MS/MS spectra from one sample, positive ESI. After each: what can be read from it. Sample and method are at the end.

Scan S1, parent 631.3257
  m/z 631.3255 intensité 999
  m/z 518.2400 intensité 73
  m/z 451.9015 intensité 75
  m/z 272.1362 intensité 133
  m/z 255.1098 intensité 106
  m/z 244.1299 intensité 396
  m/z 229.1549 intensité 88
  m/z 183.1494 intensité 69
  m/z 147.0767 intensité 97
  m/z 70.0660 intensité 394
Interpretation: C26H47N8O8S+; most likely C26H46N8O8S as [M+H]+. No structure assigned. This scan alone may not settle the call. Eluted at 5.6 min.
Assigned peaks: 631.3255 = precursor; 518.2400 = C20H36N7O7S+; 272.1362 = C10H18N5O4+; 255.1098 = C10H15N4O4+; 244.1299 = C10H18N3O4+; 229.1549 = C11H21N2O3+; 183.1494 = C10H19N2O+; 147.0767 = C5H11N2O3+; 70.0660 = C4H8N+

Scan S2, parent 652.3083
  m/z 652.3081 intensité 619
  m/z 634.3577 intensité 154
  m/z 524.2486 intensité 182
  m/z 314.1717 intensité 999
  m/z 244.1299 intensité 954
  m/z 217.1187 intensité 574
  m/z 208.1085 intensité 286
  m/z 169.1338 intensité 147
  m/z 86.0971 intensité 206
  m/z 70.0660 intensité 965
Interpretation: C30H43N7NaO8+; most likely C30H43N7O8 as [M+Na]+. No structure assigned. Class: Polypeptides. This ion alone may not settle the call. Eluted at 6.2 min.
Assigned peaks: 652.3081 = precursor; 208.1085 = C10H14N3O2+; 169.1338 = C9H17N2O+; 86.0971 = C5H12N+; 70.0660 = C4H8N+

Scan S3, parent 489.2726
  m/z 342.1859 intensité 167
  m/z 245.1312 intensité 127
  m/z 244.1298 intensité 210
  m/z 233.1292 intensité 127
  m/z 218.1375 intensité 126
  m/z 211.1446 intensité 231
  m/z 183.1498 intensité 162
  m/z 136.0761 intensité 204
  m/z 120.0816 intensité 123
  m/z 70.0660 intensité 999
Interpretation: [M+H]+ of C25H36N4O6; a weak lead is CC(C)CC(N)C(=O)N1CCCC1C(=O)NC(Cc1ccc(O)cc1)C(=O)N1CCCC1C(=O)O or something close to it. Eluted at 5.7 min.
Chance of each structure for C25H36N4O6 [M+H]+: CC(C)CC(N)C(=O)N1CCCC1C(=O)NC(Cc1ccc(O)cc1)C(=O)N1CCCC1C(=O)O, p=30%; CCC(C)C(N)C(=O)N1CCCC1C(=O)NC(Cc1ccc(O)cc1)C(=O)N1CCCC1C(=O)O (in silico), p=5%; something else, p=65%
Assigned peaks: 342.1859 = C24H24NO+; 244.1298 = C10H18N3O4+; 233.1292 = C13H17N2O2+; 211.1446 = C11H19N2O2+; 183.1498 = C10H19N2O+; 136.0761 = C8H10NO+; 120.0816 = C8H10N+; 70.0660 = C4H8N+

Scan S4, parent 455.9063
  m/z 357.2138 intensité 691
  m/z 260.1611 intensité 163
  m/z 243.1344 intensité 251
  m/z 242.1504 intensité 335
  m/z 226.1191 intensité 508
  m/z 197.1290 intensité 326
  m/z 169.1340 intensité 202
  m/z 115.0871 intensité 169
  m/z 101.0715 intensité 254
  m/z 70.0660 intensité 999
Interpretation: Small ions: 169.1340 C9H17N2O+, 115.0871 C5H11N2O+, 101.0715 C4H9N2O+. Formula: undetermined. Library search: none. Eluted at 6.8 min.

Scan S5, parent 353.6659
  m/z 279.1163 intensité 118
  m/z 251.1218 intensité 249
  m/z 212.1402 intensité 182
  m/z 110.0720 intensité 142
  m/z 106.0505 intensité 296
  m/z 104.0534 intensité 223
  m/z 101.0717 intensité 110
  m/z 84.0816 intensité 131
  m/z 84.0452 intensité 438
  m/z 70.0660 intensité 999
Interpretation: Small ions: 110.0720 C5H8N3+, 106.0505 C3H8NO3+, 101.0717 C4H9N2O+, 84.0816 C5H10N+, 84.0452 C4H6NO+. Commonly read as 84.0452 (glutamate or glutamine fragment), though other structures fit. Formula: undetermined. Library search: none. Eluted at 6.1 min.

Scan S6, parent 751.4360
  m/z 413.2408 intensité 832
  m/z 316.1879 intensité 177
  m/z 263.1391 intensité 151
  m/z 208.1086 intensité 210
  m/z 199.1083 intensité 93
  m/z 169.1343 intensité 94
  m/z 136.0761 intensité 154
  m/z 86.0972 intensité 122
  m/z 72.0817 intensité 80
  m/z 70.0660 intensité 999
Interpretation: C35H59N8O10+; most likely C35H58N8O10 as [M+H]+. No structure assigned. Class: Polypeptides. Eluted at 7.0 min.
Assigned peaks: 316.1879 = C14H26N3O5+; 263.1391 = C14H19N2O3+; 208.1086 = C10H14N3O2+; 199.1083 = C9H15N2O3+; 169.1343 = C9H17N2O+; 136.0761 = C8H10NO+; 86.0972 = C5H12N+; 72.0817 = C4H10N+; 70.0660 = C4H8N+

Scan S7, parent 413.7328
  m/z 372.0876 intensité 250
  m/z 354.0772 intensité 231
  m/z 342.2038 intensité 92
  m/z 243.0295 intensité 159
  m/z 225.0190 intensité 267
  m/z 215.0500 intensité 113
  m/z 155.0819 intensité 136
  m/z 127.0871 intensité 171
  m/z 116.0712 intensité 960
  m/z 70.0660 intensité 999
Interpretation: Small ions: 155.0819 C7H11N2O2+, 127.0871 C6H11N2O+, 116.0712 C5H10NO2+. Formula: undetermined. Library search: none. Eluted at 7.4 min.

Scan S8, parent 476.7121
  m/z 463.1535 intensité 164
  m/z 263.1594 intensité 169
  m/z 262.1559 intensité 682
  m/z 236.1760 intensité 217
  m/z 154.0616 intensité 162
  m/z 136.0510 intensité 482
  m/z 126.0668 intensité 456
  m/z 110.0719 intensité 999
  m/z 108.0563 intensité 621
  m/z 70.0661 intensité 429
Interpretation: Small ions: 154.0616 C6H8N3O2+, 126.0668 C5H8N3O+, 110.0719 C5H8N3+, 108.0563 C5H6N3+. Commonly read as 110.0719 (histidine immonium), though other structures fit. Formula: undetermined. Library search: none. Eluted at 6.1 min.

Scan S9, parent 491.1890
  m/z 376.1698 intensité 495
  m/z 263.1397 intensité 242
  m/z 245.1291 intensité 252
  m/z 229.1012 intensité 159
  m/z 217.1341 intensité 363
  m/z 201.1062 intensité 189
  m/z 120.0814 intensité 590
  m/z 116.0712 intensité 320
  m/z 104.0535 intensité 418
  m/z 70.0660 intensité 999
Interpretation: Small ions: 120.0814 C8H10N+, 116.0712 C5H10NO2+. Commonly read as 120.0814 (phenylalanine immonium), though other structures fit. Formula: undetermined. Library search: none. Eluted at 7.8 min.

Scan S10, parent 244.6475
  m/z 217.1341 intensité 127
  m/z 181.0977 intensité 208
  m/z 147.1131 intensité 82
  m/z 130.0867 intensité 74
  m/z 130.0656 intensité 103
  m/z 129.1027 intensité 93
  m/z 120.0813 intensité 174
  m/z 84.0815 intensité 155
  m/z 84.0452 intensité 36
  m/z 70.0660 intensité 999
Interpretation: Formula: undetermined. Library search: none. Eluted at 5.3 min.

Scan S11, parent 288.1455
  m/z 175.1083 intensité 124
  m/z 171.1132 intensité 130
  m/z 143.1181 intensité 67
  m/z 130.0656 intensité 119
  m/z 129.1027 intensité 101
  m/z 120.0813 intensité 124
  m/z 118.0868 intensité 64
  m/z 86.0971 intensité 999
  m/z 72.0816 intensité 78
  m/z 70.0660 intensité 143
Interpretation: Small ions: 171.1132 C8H15N2O2+, 143.1181 C7H15N2O+, 129.1027 C6H13N2O+, 120.0813 C8H10N+, 118.0868 C5H12NO2+, 86.0971 C5H12N+. Commonly read as 86.0971 (leucine or isoleucine immonium), though other structures fit. Candidate ion formulas, none certain: C13H22NO6+ (45% of fragment height). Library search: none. Eluted at 5.2 min.

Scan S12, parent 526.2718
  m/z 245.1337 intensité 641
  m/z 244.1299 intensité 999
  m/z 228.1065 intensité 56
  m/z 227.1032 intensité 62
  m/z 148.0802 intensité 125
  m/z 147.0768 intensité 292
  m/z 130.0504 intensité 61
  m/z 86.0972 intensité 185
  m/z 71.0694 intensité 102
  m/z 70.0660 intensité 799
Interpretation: Tentative composition C23H37N6O8+. What was isolated is the M+1 isotope of that ion. Eluted at 6.6 min.

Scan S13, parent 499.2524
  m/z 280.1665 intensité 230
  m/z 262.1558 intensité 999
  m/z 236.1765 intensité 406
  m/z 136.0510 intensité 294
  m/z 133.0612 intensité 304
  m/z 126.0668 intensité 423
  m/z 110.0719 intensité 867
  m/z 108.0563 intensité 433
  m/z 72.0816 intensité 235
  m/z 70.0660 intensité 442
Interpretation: Tentative composition C24H36N4NaO6+. This ion alone may not settle the call. Eluted at 7.7 min.
Assigned peaks: 280.1665 = C14H22N3O3+; 262.1558 = C14H20N3O2+; 236.1765 = C13H22N3O+; 136.0510 = C6H6N3O+; 133.0612 = C4H9N2O3+; 126.0668 = C5H8N3O+; 110.0719 = C5H8N3+; 108.0563 = C5H6N3+; 72.0816 = C4H10N+; 70.0660 = C4H8N+

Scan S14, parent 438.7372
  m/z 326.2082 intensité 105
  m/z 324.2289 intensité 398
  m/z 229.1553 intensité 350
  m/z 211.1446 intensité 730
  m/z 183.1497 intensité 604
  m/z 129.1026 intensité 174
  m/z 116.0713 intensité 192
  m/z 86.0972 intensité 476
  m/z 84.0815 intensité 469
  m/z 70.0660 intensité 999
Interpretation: Small ions: 129.1026 C6H13N2O+, 116.0713 C5H10NO2+, 86.0972 C5H12N+, 84.0815 C5H10N+. Commonly read as 86.0972 (leucine or isoleucine immonium), 84.0815 (lysine or pipecolate immonium), though other structures fit. Formula: undetermined. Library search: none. Eluted at 5.2 min.

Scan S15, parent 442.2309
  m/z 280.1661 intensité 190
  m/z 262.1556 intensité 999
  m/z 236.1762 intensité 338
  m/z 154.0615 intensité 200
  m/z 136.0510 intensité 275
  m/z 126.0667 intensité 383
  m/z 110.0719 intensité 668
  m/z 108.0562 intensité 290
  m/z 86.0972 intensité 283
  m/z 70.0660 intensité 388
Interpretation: Tentative composition C19H32N5O7+. The call may need more than this one scan. Eluted at 8.0 min.
Chance of each structure for C19H31N5O7 [M+H]+: CC(NC(=O)C1CCCN1C(=O)CN)C(=O)N1CCCC1C(=O)NC(C(=O)O)C(C)O, p=11%; CC(N)C(=O)N1CCCC1C(=O)NCC(=O)N1CCCC1C(=O)NC(C(=O)O)C(C)O (in silico), p=8%; something else, p=81%
Assigned peaks: 280.1661 = C14H22N3O3+; 262.1556 = C14H20N3O2+; 236.1762 = C13H22N3O+; 154.0615 = C6H8N3O2+; 136.0510 = C6H6N3O+; 126.0667 = C5H8N3O+; 110.0719 = C5H8N3+; 108.0562 = C5H6N3+; 86.0972 = C5H12N+; 70.0660 = C4H8N+

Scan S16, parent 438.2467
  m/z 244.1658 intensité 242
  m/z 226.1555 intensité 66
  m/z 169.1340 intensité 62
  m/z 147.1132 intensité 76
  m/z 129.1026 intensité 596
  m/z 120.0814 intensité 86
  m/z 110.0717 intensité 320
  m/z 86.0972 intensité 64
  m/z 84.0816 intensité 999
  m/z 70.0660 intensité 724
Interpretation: Tentative composition C19H32N7O5+. Eluted at 5.2 min.
Assigned peaks: 244.1658 = C11H22N3O3+; 226.1555 = C11H20N3O2+; 169.1340 = C9H17N2O+; 147.1132 = C6H15N2O2+; 129.1026 = C6H13N2O+; 120.0814 = C8H10N+; 110.0717 = C5H8N3+; 86.0972 = C5H12N+; 84.0816 = C5H10N+; 70.0660 = C4H8N+

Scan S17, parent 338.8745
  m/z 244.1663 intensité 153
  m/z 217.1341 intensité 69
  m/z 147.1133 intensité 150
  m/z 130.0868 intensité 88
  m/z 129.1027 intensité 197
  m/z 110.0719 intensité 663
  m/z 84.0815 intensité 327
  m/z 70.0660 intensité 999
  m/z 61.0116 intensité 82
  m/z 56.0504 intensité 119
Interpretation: Small ions: 130.0868 C6H12NO2+, 129.1027 C6H13N2O+, 110.0719 C5H8N3+, 84.0815 C5H10N+. Commonly read as 110.0719 (histidine immonium), 84.0815 (lysine or pipecolate immonium), though other structures fit. Formula: undetermined. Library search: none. Eluted at 5.2 min.

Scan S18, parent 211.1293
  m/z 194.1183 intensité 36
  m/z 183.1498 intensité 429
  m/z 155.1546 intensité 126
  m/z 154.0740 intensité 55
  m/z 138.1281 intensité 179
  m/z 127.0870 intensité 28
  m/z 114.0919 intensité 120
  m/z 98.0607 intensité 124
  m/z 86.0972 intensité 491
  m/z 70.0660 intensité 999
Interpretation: Formula: undetermined. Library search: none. Eluted at 6.6 min.

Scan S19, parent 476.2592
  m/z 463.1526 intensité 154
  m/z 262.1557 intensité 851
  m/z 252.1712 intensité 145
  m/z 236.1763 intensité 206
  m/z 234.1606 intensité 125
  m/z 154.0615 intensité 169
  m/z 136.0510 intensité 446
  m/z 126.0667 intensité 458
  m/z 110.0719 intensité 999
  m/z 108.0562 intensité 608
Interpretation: Small ions: 154.0615 C6H8N3O2+, 126.0667 C5H8N3O+, 110.0719 C5H8N3+, 108.0562 C5H6N3+. Commonly read as 110.0719 (histidine immonium), though other structures fit. Candidate ion formulas, none certain: C25H38N3O4S+ (86% of fragment height). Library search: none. Eluted at 5.8 min.

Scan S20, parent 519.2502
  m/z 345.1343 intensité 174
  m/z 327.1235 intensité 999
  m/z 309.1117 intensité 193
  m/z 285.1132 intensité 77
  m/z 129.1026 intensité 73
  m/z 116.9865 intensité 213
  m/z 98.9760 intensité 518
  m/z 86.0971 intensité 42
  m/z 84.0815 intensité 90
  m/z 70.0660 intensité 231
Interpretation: Small ions: 129.1026 C6H13N2O+, 84.0815 C5H10N+. Formula: undetermined. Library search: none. Eluted at 6.9 min.

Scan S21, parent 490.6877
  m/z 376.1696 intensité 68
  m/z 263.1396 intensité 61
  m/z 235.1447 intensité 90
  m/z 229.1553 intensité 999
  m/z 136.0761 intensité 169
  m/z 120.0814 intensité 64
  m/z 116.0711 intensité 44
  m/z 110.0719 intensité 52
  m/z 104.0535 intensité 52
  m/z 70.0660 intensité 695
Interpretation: Small ions: 136.0761 C8H10NO+, 120.0814 C8H10N+, 110.0719 C5H8N3+. Commonly read as 136.0761 (tyrosine immonium), though other structures fit. Formula: undetermined. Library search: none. Eluted at 7.4 min.

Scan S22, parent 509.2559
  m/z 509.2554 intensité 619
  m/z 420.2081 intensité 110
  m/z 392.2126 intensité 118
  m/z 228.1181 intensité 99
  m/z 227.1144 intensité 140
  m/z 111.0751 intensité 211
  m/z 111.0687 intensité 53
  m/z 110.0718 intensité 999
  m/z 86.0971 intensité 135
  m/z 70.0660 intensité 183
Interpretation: Tentative composition C22H34N7O7+. What was isolated is the M+1 isotope of that ion. Eluted at 5.2 min.

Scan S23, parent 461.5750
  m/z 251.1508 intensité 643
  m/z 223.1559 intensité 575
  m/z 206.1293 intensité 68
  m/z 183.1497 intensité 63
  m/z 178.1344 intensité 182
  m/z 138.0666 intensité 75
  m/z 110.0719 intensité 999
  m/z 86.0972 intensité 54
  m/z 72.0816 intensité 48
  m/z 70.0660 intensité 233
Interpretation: Small ions: 138.0666 C6H8N3O+, 110.0719 C5H8N3+, 86.0972 C5H12N+. Commonly read as 110.0719 (histidine immonium), though other structures fit. Formula: undetermined. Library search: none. Eluted at 7.7 min.

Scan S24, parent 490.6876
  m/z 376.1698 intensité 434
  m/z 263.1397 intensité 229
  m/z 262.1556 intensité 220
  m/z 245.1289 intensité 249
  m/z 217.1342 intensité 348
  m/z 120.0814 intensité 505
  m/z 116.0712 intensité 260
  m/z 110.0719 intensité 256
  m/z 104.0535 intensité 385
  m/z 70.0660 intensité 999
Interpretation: Small ions: 120.0814 C8H10N+, 116.0712 C5H10NO2+, 110.0719 C5H8N3+. Commonly read as 120.0814 (phenylalanine immonium), 110.0719 (histidine immonium), though other structures fit. Formula: undetermined. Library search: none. Eluted at 7.8 min.

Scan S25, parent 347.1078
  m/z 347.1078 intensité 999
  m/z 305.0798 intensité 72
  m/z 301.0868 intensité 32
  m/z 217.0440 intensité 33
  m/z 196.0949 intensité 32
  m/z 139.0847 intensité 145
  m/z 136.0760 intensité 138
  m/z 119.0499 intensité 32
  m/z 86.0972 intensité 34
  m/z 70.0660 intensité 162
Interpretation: Small ions: 136.0760 C8H10NO+. Commonly read as 136.0760 (tyrosine immonium), though other structures fit. Formula: undetermined. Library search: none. Eluted at 7.9 min.

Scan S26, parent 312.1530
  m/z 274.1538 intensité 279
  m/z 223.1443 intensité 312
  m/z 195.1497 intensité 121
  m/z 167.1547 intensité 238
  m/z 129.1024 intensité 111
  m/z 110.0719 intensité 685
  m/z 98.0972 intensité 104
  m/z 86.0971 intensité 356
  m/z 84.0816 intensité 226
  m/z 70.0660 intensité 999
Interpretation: Small ions: 129.1024 C6H13N2O+, 110.0719 C5H8N3+, 98.0972 C6H12N+, 86.0971 C5H12N+. Commonly read as 110.0719 (histidine immonium), 86.0971 (leucine or isoleucine immonium), though other structures fit. Formula: undetermined. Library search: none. Eluted at 5.2 min.

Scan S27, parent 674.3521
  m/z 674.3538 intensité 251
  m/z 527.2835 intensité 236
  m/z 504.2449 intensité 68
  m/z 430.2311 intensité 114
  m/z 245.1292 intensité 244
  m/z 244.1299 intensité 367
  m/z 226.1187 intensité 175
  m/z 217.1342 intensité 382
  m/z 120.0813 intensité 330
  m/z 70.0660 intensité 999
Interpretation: [M+H]+ of C32H47N7O9; a weak lead is CC(C)C(NC(=O)C(CO)NC(=O)C(CCC(N)=O)NC(=O)C1CCCN1C(=O)C1CCCN1C(=O)C(N)Cc1ccccc1)C(=O)O or something close to it. Class: Polypeptides. Eluted at 5.5 min.
Chance of each structure for C32H47N7O9 [M+H]+: CC(C)C(NC(=O)C(CO)NC(=O)C(CCC(N)=O)NC(=O)C1CCCN1C(=O)C1CCCN1C(=O)C(N)Cc1ccccc1)C(=O)O, p=66%; something else, p=34%
Assigned peaks: 674.3538 = precursor; 527.2835 = C23H39N6O8+; 430.2311 = C18H32N5O7+; 245.1292 = C14H17N2O2+; 244.1299 = C10H18N3O4+; 226.1187 = C10H16N3O3+; 217.1342 = C13H17N2O+; 120.0813 = C8H10N+; 70.0660 = C4H8N+

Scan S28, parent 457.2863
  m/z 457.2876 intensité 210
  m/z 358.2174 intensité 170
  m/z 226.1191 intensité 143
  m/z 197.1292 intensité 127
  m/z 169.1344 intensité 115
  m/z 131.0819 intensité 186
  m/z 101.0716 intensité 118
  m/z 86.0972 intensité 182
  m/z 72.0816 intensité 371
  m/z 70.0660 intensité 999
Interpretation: Tentative composition C21H38N5O6+. What was isolated is the M+1 isotope of that ion. Eluted at 6.8 min.

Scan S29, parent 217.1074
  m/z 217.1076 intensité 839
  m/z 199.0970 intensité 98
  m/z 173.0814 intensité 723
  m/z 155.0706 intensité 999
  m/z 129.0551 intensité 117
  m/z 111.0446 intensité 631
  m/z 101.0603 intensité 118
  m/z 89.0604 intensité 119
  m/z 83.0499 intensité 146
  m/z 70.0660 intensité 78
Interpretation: Tentatively Lactone G (AA-DEG), O=C1CCCCC(=O)OCCOCCO1 (C10H16O5, [M+H]+). Eluted at 6.9 min.
Chance of each structure for C10H16O5 [M+H]+: Lactone G (AA-DEG), O=C1CCCCC(=O)OCCOCCO1, p=62%; something else, p=38%
Assigned peaks: 217.1076 = precursor; 199.0970 = C10H15O4+; 173.0814 = C8H13O4+; 155.0706 = C8H11O3+; 129.0551 = C6H9O3+; 111.0446 = C6H7O2+; 101.0603 = C5H9O2+; 89.0604 = C4H9O2+; 83.0499 = C5H7O+

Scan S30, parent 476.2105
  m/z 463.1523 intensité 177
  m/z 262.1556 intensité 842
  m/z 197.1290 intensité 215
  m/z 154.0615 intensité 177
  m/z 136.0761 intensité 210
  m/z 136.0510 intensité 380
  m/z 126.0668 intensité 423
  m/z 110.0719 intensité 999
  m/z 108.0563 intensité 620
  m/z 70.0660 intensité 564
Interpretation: Small ions: 154.0615 C6H8N3O2+, 136.0761 C8H10NO+, 126.0668 C5H8N3O+, 110.0719 C5H8N3+, 108.0563 C5H6N3+. Commonly read as 136.0761 (tyrosine immonium), 110.0719 (histidine immonium), though other structures fit. Formula: undetermined. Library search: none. Eluted at 6.1 min.

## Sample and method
Organism or sample type: Pseudomonas monteilii
Acquired on: Q Exactive
Preparation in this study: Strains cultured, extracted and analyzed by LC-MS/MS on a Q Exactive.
Strain: AAU-SR45B
Data set: Tiny Earth JGI strains Batch 1
